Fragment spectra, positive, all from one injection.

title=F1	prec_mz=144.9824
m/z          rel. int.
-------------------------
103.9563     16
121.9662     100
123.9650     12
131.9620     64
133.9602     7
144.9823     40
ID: Reads as inorganic or metal-containing ion. Estimated probability 0.80. Retention time: 601 s.

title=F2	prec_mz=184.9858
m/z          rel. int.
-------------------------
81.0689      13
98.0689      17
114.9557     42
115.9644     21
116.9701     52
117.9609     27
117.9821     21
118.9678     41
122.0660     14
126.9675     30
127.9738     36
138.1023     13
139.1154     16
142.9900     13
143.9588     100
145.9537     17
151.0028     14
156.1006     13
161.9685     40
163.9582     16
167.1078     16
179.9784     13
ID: Reads as inorganic or metal-containing ion. Estimated probability 0.65. Retention time: 589 s.

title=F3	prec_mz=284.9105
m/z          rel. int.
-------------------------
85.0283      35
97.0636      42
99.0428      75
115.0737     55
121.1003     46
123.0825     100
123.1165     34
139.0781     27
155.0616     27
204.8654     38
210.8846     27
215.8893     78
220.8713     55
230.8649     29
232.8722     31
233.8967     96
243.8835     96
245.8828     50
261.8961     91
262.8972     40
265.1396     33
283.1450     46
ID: Unknown. Retention time: 587 s.

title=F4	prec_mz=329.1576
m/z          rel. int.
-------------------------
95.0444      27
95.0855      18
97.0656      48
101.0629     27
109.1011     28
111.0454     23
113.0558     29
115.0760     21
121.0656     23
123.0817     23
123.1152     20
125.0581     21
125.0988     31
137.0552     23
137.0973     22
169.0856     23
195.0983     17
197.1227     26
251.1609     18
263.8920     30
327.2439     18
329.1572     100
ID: Ion formula probably C14H26NaO7+. This ion alone may not settle the call. Retention time: 596 s.

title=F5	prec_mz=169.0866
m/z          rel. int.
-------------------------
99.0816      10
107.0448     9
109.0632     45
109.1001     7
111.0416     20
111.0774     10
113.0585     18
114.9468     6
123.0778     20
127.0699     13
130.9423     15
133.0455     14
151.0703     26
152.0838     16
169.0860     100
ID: Ion formula probably C9H13O3+. Retention time: 598 s.

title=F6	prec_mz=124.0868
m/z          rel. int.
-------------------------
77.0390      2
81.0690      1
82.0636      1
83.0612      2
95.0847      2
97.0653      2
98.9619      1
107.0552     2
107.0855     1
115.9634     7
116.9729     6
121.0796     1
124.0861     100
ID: Composition C6H10N3+; not identified further. This scan alone may not settle the call. Retention time: 597 s.

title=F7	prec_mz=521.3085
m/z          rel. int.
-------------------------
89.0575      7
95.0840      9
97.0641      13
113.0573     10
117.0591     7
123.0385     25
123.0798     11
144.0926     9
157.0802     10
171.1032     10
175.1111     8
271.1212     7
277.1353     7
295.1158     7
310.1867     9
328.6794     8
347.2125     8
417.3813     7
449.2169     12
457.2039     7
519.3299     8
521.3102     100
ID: Ion formula probably C27H46NaO8+. This scan alone may not settle the call. Retention time: 577 s.

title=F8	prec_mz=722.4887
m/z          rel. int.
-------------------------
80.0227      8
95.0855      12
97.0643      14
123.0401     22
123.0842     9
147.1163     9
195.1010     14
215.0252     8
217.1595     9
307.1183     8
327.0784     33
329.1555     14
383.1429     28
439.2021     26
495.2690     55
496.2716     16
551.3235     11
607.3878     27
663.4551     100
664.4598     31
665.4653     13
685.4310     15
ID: Ion formula probably C44H69NO5P+. Estimated probability 0.58. Retention time: 581 s.
Assigned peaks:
  663.4551 C42H64O4P+ loss of C2H5NO
  495.2690 C30H40O4P+
  439.2021 C26H32O4P+
  329.1555 C23H21O2+
  327.0784 C18H16O4P+
  217.1595 C15H21O+
  147.1163 C11H15+
  97.0643 C6H9O+
  95.0855 C7H11+

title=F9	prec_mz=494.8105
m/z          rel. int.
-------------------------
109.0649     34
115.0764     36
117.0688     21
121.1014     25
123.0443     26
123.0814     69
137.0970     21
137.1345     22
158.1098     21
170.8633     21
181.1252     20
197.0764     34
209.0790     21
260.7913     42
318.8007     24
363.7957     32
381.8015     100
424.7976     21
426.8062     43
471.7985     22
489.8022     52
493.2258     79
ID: Fragments with one fitting formula: 137.0970 C9H13O+, 123.0814 C8H11O+, 121.1014 C9H13+, 115.0764 C6H11O2+. Retention time: 600 s.

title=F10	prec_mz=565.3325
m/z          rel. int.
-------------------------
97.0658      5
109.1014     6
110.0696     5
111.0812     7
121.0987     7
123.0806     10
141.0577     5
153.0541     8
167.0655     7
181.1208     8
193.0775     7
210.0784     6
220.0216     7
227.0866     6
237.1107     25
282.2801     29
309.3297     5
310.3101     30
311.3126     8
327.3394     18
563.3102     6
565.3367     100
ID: Fragments with one fitting formula: 111.0812 C7H11O+, 109.1014 C8H13+, 97.0658 C6H9O+. Retention time: 590 s.

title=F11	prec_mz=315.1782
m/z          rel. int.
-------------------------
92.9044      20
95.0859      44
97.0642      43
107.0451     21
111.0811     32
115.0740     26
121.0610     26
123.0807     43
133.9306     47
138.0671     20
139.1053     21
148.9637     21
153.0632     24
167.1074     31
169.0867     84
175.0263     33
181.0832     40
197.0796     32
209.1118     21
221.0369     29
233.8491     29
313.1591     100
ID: Fragments with one fitting formula: 111.0811 C7H11O+, 95.0859 C7H11+. Retention time: 587 s.

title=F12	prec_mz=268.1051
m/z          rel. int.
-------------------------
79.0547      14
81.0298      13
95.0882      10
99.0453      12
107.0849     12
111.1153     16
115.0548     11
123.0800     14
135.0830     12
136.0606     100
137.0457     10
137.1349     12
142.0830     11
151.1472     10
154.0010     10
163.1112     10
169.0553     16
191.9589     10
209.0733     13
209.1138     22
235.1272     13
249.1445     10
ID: Ion formula probably C10H14N5O4+. Estimated probability 0.63. Retention time: 600 s.
Assigned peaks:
  137.0457 C5H5N4O+ loss of C5H9NO3
  136.0606 C4H10NO4+ loss of C6H4N4
  79.0547 C6H7+ loss of C4H7N5O4

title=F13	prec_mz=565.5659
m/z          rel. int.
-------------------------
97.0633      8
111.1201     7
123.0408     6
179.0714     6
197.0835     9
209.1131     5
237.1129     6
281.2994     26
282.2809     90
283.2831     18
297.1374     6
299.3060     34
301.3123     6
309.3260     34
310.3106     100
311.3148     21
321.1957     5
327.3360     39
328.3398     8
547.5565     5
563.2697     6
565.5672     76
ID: Likely N-[2-(hexadecanoylamino)ethyl]octadecanamide, CCCCCCCCCCCCCCCCCC(=O)NCCNC(=O)CCCCCCCCCCCCCCC or a close isomer (C36H72N2O2, [M+H]+). Estimated probability 0.71. Retention time: 592 s.
Possible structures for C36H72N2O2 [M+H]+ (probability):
  N-[2-(hexadecanoylamino)ethyl]octadecanamide, CCCCCCCCCCCCCCCCCC(=O)NCCNC(=O)CCCCCCCCCCCCCCC (0.71)
  something else (0.29)
Assigned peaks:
  565.5672 precursor
  547.5565 C36H71N2O+ loss of H2O
  327.3360 C20H43N2O+
  310.3106 C20H40NO+
  309.3260 C20H41N2+
  299.3060 C18H39N2O+
  282.2809 C18H36NO+

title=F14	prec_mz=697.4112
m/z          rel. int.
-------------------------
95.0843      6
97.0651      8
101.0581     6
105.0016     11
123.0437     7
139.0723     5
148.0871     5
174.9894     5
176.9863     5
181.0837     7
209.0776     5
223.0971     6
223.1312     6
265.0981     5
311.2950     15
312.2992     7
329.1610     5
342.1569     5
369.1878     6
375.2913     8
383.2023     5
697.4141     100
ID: Not annotated. Retention time: 579 s.

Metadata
Species: Eggerthella lenta
Acquired on: maXis
Preparation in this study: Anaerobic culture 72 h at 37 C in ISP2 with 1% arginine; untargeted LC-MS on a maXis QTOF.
Method: maXis
Medium: ISP2 with 1% arginine
Time: 72 h
Strain: 1160AFAAUCSF
Setting: anaerobic, 37 C
Project: UCSF E lenta cultures of 30 isolates
